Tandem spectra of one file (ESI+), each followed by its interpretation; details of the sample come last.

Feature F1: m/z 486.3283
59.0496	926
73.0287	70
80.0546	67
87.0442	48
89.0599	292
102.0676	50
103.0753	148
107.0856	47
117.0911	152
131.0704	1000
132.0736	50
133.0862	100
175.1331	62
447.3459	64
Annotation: Formula candidates: C22H48NO10+ (86% of fragment height). Fragments with one fitting formula: 89.0599 C4H9O2+, 73.0287 C3H5O2+, 59.0496 C3H7O+. Elutes at 210 s.

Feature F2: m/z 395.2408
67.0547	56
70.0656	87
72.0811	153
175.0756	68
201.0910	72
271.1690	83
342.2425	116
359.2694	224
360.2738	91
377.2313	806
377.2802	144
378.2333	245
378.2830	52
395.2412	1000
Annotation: Neutral losses: H2O to 377.2313. Fragments with one fitting formula: 72.0811 C4H10N+, 70.0656 C4H8N+, 67.0547 C5H7+. Elutes at 211 s.

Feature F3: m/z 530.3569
59.0497	742 C3H7O+
70.0655	41
89.0598	55 C4H9O2+
103.0755	169 C5H11O2+
117.0909	75 C6H13O2+
131.0703	1000 C6H11O3+
132.0735	67
133.0860	58 C6H13O3+
447.3462	42
Annotation: Tentative composition C24H52NO11+. (p = 0.61). Elutes at 212 s.

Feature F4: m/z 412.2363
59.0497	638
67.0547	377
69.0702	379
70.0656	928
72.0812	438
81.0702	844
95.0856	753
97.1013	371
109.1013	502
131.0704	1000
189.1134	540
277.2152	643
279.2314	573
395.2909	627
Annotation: Fragments with one fitting formula: 109.1013 C8H13+, 97.1013 C7H13+, 95.0856 C7H11+, 81.0702 C6H9+, 72.0812 C4H10N+, 70.0656 C4H8N+, 69.0702 C5H9+, 67.0547 C5H7+, 59.0497 C3H7O+. Elutes at 212 s.

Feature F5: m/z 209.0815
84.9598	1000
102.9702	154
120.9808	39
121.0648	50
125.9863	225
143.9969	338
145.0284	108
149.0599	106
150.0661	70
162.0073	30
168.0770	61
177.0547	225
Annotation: Tentative composition C11H13O4+. A better scan would help confirm this. Much of the strong signal is not assigned to this ion. Elutes at 213 s.

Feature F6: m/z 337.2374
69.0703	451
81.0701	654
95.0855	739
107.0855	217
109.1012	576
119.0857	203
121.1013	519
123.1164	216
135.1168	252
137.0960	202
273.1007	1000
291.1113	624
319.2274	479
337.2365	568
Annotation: Neutral losses: H2O to 319.2274. Fragments with one fitting formula: 135.1168 C10H15+, 123.1164 C9H15+, 121.1013 C9H13+, 119.0857 C9H11+, 109.1012 C8H13+, 107.0855 C8H11+, 95.0855 C7H11+, 81.0701 C6H9+, 69.0703 C5H9+. Elutes at 213 s.

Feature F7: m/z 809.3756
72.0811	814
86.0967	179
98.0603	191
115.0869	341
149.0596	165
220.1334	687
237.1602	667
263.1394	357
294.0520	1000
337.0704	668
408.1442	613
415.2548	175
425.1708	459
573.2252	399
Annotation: Fragments with one fitting formula: 115.0869 C5H11N2O+, 86.0967 C5H12N+, 72.0811 C4H10N+. Elutes at 214 s.

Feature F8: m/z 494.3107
67.0547	271 C5H7+
81.0700	320 C6H9+
109.1010	330 C8H13+
136.0757	274 C8H10NO+
165.0548	407 C9H9O3+
182.0812	396 C9H12NO3+
245.1532	729 C16H21O2+
258.1853	687 C17H24NO+
277.2166	337 C18H29O2+
287.1638	1000 C18H23O3+
304.1904	845 C18H26NO3+ (loss of C9H18O4)
312.1938	467 C17H28O5+•
330.2064	246 C20H28NO3+ (loss of C7H16O4)
376.2119	277 C21H30NO5+ (loss of C6H14O2)
Annotation: C27H44NO7+; most likely C27H43NO7 as [M+H]+. No structure assigned. (p = 0.88). Elutes at 214 s.

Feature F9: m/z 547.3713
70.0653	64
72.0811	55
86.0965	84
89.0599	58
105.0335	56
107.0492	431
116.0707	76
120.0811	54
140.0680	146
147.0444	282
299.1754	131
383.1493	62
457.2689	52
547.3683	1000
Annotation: Fragments with one fitting formula: 120.0811 C8H10N+, 116.0707 C5H10NO2+, 89.0599 C4H9O2+, 86.0965 C5H12N+, 72.0811 C4H10N+, 70.0653 C4H8N+. Elutes at 214 s.

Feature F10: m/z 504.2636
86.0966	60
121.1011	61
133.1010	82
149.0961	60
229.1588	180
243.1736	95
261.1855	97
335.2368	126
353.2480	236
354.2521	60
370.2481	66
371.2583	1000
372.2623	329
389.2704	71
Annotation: Ion formula C24H42NO8S+; adduct and structure open. Elutes at 215 s.

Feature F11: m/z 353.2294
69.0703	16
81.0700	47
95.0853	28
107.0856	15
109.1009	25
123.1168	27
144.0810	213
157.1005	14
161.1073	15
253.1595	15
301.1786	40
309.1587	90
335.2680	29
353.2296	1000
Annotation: Tentative composition C18H34NaO5+. Elutes at 216 s.

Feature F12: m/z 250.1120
69.0703	149 C5H9+ (loss of C6H7N5S)
182.0496	1000 C6H8N5S+ (loss of C5H8)
183.0533	72
194.0495	154 C7H8N5S+ (loss of C4H8)
250.1120	587 C11H16N5S+ (precursor)
Annotation: Tentatively N-(3-methylbut-2-enyl)-2-methylsulfanyl-7H-purin-6-amine, CSc1nc(NCC=C(C)C)c2[nH]cnc2n1 (C11H15N5S, [M+H]+). (p = 0.62). Elutes at 216 s.
Candidates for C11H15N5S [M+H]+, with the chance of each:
  N-(3-methylbut-2-enyl)-2-methylsulfanyl-7H-purin-6-amine, CSc1nc(NCC=C(C)C)c2[nH]cnc2n1 62%
  other 38%

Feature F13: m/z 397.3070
58.0657	219 C3H8N+
69.0702	199 C5H9+
70.0656	1000 C4H8N+
72.0811	833 C4H10N+
81.0701	199 C6H9+
95.0857	210 C7H11+
107.0493	257 C7H7O+
107.0857	201 C8H11+
121.1013	195 C9H13+
344.2572	218 C22H34NO2+ (loss of 2 H2O + NH3)
361.2845	543 C22H37N2O2+ (loss of 2 H2O)
379.2953	597 C22H39N2O3+ (loss of H2O)
380.2961	185
397.3065	966 C22H41N2O4+ (precursor)
Annotation: C22H41N2O4+; most likely C22H40N2O4 as [M+H]+. No structure assigned. (p = 0.78). Elutes at 216 s.

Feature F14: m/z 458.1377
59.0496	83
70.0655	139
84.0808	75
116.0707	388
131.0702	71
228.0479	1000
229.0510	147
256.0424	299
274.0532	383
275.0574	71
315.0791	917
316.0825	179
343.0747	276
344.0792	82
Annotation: Formula candidates: C22H24N3O6S+ (100% of fragment height). Fragments with one fitting formula: 116.0707 C5H10NO2+, 84.0808 C5H10N+, 70.0655 C4H8N+, 59.0496 C3H7O+. Elutes at 217 s.

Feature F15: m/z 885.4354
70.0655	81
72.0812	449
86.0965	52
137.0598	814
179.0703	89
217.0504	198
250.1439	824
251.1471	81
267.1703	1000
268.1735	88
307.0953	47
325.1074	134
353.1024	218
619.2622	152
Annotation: Fragments with one fitting formula: 86.0965 C5H12N+, 72.0812 C4H10N+, 70.0655 C4H8N+. Elutes at 217 s.

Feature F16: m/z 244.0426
202.0323	167 C11H8NOS+ (loss of C2H2O)
203.0352	34
216.0481	1000 C12H10NOS+ (loss of CO)
217.0515	125
244.0427	824 C13H10NO2S+ (precursor)
Annotation: C13H10NO2S+; most likely C13H9NO2S as [M+H]+. No structure assigned. (p = 0.72). Elutes at 217 s.

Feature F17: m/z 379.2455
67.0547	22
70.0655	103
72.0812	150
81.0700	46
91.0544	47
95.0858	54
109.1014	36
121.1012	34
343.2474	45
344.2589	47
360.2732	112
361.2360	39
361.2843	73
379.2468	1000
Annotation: Neutral losses: H2O to 361.2360. Fragments with one fitting formula: 121.1012 C9H13+, 109.1014 C8H13+, 95.0858 C7H11+, 91.0544 C7H7+, 81.0700 C6H9+, 72.0812 C4H10N+, 70.0655 C4H8N+, 67.0547 C5H7+. Elutes at 217 s.

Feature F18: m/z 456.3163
57.0341	31
59.0497	801 C3H7O+
103.0754	126 C5H11O2+
117.0911	101 C6H13O2+
131.0704	1000 C6H11O3+
132.0736	65
147.0442	77 C9H7O2+
175.1331	38
189.1121	40
Annotation: C21H46NO9+; most likely C21H42O9 as [M+NH4]+. No structure assigned. A better scan would help confirm this. (p = 0.93). Elutes at 219 s.
Candidates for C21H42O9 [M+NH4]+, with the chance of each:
  CC(O)COC(C)COC(C)COC(C)COC(C)COC(C)COC(C)C(=O)O (in silico) 14%
  CC(O)COC(C)COC(C)COC(C)COC(C)COC(C)COCCC(=O)O 4%
  other 82%

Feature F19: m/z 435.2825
81.0702	42 C6H9+
95.0856	29
99.0803	48 C6H11O+
108.0442	49 C6H6NO+
121.1009	63 C9H13+
125.0961	55 C8H13O+
126.0549	156 C6H8NO2+
144.0444	56 C9H6NO+
185.1170	55 C10H17O3+
189.1124	100 C9H17O4+
269.1472	803 C11H22N2NaO4+ (loss of C11H18O)
270.1506	86
401.2162	48
435.2830	1000 C22H40N2NaO5+ (precursor)
Annotation: Tentative composition C22H40N2NaO5+. Another ion of the same compound would help confirm this. (p = 0.76). Elutes at 219 s.

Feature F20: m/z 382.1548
69.0703	32
72.0811	88 C4H10N+
182.0496	561 C6H8N5S+
183.0523	36
194.0495	268
250.1120	1000 C11H16N5S+ (*n1cnc2c(NCC=C(C)C)nc(SC)nc21)
251.1149	140
363.2982	33
365.3168	32
382.1546	351 C16H24N5O4S+ (precursor)
Annotation: Likely CSc1nc(NCC=C(C)C)c2ncn(C3OC(CO)C(O)C3O)c2n1 (C16H23N5O4S, [M+H]+). Likely class: Purine nucleosides. (p = 0.74). Elutes at 220 s.
Candidates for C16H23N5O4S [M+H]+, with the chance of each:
  CSc1nc(NCC=C(C)C)c2ncn(C3OC(CO)C(O)C3O)c2n1 74%
  other 26%

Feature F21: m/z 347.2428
67.0546	120 C5H7+
81.0701	205 C6H9+
93.0700	112 C7H9+
95.0856	191 C7H11+
109.1012	156 C8H13+
121.1012	161 C9H13+
133.1012	127 C10H13+
153.0910	119 C9H13O2+ (loss of C9H22O4)
257.1897	112 C18H25O+ (loss of H10O5)
275.2002	743 C18H27O2+ (loss of H8O4)
276.2038	171
293.2107	1000 C18H29O3+ (loss of 3 H2O)
294.2139	230
311.2210	111 C18H31O4+ (loss of 2 H2O)
Annotation: C18H35O6+; most likely C18H34O6 as [M+H]+. No structure assigned. Likely class: Fatty Acyls. (p = 1.00). Elutes at 220 s.
Candidates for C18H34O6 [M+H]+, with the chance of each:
  Phloionic acid, O=C(O)CCCCCCCC(O)C(O)CCCCCCCC(=O)O 30%
  other 70%

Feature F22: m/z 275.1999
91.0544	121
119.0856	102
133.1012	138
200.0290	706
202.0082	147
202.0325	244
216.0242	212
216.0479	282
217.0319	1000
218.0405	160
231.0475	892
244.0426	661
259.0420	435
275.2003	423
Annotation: Tentative composition C18H27O2+. A better scan would help confirm this. Much of the strong signal is not assigned to this ion. Elutes at 221 s.

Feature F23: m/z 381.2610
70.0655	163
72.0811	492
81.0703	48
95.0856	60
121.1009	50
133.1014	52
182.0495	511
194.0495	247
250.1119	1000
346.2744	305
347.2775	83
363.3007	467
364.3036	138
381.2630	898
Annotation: Fragments with one fitting formula: 133.1014 C10H13+, 95.0856 C7H11+, 72.0811 C4H10N+, 70.0655 C4H8N+. Elutes at 221 s.

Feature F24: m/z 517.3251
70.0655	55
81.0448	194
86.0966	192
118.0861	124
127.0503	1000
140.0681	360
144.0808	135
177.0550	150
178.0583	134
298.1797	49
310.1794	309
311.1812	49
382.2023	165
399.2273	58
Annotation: Fragments with one fitting formula: 144.0808 C10H10N+, 118.0861 C5H12NO2+, 86.0966 C5H12N+, 81.0448 C4H5N2+, 70.0655 C4H8N+. Elutes at 221 s.

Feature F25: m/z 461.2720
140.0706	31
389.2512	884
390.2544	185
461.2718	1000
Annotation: Tentatively CCCCCCOCCOCCOCCOCCOCCOCCOCCC(=O)O or a related isomer (C21H42O9, [M+Na]+). Likely class: Carboxylic acids and derivatives. (p = 0.51). Elutes at 222 s.
Candidates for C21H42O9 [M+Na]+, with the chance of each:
  CCCCCCOCCOCCOCCOCCOCCOCCOCCC(=O)O 38%
  CC(O)COC(C)COC(C)COC(C)COC(C)COC(C)COCCC(=O)O 17%
  CC(O)COC(C)COC(C)COC(C)COC(C)COC(C)COC(C)C(=O)O (in silico) 3%
  other 42%

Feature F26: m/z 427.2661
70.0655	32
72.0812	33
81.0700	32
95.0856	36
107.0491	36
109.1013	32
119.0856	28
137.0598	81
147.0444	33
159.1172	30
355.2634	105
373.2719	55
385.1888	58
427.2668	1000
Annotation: Fragments with one fitting formula: 159.1172 C12H15+, 119.0856 C9H11+, 109.1013 C8H13+, 95.0856 C7H11+, 81.0700 C6H9+, 72.0812 C4H10N+, 70.0655 C4H8N+. Elutes at 222 s.

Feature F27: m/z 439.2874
59.0496	1000 C3H7O+
103.0754	147 C5H11O2+
115.0754	38
117.0911	81 C6H13O2+
131.0703	836 C6H11O3+
132.0737	61
145.0284	142 C9H5O2+
177.0547	390 C10H9O3+
178.0584	35
231.1127	105
351.0856	58
369.2422	44
387.2540	36
393.1917	43
Annotation: C21H43O9+; most likely C21H42O9 as [M+H]+. No structure assigned. Likely class: Organooxygen compounds. (p = 0.86). Elutes at 223 s.
Candidates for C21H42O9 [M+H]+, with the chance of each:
  CC(O)COC(C)COC(C)COC(C)COC(C)COC(C)COC(C)C(=O)O (in silico) 15%
  CC(O)COC(C)COC(C)COC(C)COC(C)COC(C)COCCC(=O)O 9%
  other 76%

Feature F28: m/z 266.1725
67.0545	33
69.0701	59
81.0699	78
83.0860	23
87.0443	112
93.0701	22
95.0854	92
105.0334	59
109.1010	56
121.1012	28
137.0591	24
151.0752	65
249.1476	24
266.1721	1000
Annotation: Formula candidates: C13H25NNaO3+ (93% of fragment height). Neutral losses: NH3 to 249.1476. Fragments with one fitting formula: 109.1010 C8H13+, 95.0854 C7H11+, 87.0443 C4H7O2+, 83.0860 C6H11+, 81.0699 C6H9+, 69.0701 C5H9+, 67.0545 C5H7+. Elutes at 223 s.

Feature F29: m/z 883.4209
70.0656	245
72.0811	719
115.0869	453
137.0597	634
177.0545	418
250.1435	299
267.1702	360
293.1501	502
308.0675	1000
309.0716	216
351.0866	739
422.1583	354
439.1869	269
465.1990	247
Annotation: Fragments with one fitting formula: 115.0869 C5H11N2O+, 72.0811 C4H10N+, 70.0656 C4H8N+. Elutes at 224 s.

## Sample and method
Organism or sample type: Mus musculus
Instrument: Q Exactive
Preparation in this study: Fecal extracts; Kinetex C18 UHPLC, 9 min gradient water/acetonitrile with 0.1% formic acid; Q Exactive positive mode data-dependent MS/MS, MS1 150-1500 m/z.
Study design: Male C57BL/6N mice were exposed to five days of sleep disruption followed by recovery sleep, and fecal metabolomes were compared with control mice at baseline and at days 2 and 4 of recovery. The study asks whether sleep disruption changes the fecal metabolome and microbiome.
Strain: C57BL/6N
Material: feces
Method: C18 UHPLC, Q Exactive, positive mode
Project: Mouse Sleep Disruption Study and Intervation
Tags: Sleep Disruption
MassIVE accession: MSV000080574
